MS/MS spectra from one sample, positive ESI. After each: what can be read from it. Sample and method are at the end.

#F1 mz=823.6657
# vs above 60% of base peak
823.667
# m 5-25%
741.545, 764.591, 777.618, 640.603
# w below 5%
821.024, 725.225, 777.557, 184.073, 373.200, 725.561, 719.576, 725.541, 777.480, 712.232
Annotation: Ion formula probably C46H93N2NaO6P+. Estimated probability 0.69. It comes off at 490 s.
Annotated peaks: 764.591 C43H84NNaO6P+ loss of C3H9N; 777.618 C45H87NaO6P+ loss of CH6N2; 823.667 precursor

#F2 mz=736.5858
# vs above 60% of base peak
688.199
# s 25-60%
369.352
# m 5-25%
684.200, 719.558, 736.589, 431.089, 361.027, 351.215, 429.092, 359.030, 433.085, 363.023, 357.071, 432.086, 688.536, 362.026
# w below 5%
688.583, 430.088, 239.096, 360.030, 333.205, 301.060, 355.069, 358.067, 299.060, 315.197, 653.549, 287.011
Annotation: The ion is C47H78NO5+. A better scan would help confirm this. Much of the strong signal is not assigned to this ion. It comes off at 487 s.

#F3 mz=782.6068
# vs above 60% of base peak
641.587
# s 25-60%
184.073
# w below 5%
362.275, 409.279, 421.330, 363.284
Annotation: Ion formula probably C45H85NO7P+. A better scan would help confirm this. Estimated probability 0.85. It comes off at 470 s.
Annotated peaks: 184.073 C5H15NO4P+; 641.587 C43H77O3+

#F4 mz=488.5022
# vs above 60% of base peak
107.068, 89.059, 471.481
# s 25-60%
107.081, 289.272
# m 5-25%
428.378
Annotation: Likely formula C30H62O3 ([M+NH4]+, ion C30H66NO3+). It comes off at 488 s.

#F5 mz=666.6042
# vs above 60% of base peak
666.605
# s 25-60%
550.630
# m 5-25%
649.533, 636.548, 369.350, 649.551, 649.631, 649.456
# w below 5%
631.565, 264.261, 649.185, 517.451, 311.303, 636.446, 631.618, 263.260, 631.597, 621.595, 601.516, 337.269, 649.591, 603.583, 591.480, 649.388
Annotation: Ion formula probably C41H80NO5+. It comes off at 489 s.

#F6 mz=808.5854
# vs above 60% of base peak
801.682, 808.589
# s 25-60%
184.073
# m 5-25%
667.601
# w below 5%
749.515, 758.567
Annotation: The ion is C44H84NNaO8P+. It comes off at 484 s.

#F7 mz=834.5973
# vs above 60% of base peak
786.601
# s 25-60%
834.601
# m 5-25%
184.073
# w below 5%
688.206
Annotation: Ion formula probably C48H85NO8P+. A better scan would help confirm this. It comes off at 487 s.

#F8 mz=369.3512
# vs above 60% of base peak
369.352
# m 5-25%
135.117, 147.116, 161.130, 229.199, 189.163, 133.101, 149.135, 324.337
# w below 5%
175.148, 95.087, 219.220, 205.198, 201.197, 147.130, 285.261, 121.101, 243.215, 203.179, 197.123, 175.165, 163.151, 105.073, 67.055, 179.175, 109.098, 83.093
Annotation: The ion is C27H45+. Possibly formed in the source. It comes off at 485 s.

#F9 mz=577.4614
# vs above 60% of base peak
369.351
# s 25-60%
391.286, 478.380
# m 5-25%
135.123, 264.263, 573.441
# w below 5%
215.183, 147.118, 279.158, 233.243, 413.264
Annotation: Ion formula probably C39H61O3+. A better scan would help confirm this. Estimated probability 0.75. It comes off at 483 s.
Annotated peaks: 369.351 C27H45+
Chance of each structure for C39H60O3 [M+H]+: CCCCCOc1ccc(C(=O)OC2CCC3(C)C(=CCC4C3CCC3(C)C(C(C)CCCC(C)C)CCC43)C2)cc1: 20%; CC(C)CCCC(C)C1CCC2C3CC=C4CC(OC(=O)CCCCCOc5ccccc5)CCC4(C)C3CCC12C: 17%; CCCCCCCCC1CCC2C3CC=C4CC(OC(=O)Oc5ccc(CCCCC)cc5)CCC4(C)C3CCC12C: 6%; other: 57%

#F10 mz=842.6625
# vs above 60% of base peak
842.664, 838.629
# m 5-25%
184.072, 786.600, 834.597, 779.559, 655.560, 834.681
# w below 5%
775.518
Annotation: Ion formula probably C48H93NO8P+. It comes off at 487 s.

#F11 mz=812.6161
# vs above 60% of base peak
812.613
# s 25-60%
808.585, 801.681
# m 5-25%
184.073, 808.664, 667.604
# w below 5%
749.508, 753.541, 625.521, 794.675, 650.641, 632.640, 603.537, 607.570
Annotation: Ion formula probably C44H88NNaO8P+. It comes off at 485 s.

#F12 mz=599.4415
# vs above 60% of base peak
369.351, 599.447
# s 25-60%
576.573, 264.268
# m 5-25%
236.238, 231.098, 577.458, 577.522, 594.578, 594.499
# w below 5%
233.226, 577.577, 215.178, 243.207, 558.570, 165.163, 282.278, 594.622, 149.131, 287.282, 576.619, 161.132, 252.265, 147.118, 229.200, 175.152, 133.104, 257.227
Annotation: Ion formula probably C39H60NaO3+. Another ion of the same compound would help confirm this. It comes off at 483 s.

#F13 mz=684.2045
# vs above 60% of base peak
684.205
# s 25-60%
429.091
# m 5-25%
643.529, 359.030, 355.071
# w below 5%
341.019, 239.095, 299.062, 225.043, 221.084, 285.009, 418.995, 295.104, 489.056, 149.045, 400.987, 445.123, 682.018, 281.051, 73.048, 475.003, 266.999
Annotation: Likely siloxane background ion. Estimated probability 0.95. It comes off at 486 s.

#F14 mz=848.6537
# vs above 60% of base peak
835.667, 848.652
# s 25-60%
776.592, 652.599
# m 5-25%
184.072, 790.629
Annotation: Ion formula probably C50H91NO7P+. A better scan would help confirm this. It comes off at 471 s.

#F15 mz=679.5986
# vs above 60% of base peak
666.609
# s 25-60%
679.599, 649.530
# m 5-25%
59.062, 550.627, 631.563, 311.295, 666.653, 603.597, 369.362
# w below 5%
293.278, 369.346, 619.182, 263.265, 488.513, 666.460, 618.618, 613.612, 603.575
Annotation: Likely inorganic or metal-containing ion. A better scan would help confirm this. Estimated probability 0.78. It comes off at 489 s.

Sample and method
This injection: run type: pooled QC
Project: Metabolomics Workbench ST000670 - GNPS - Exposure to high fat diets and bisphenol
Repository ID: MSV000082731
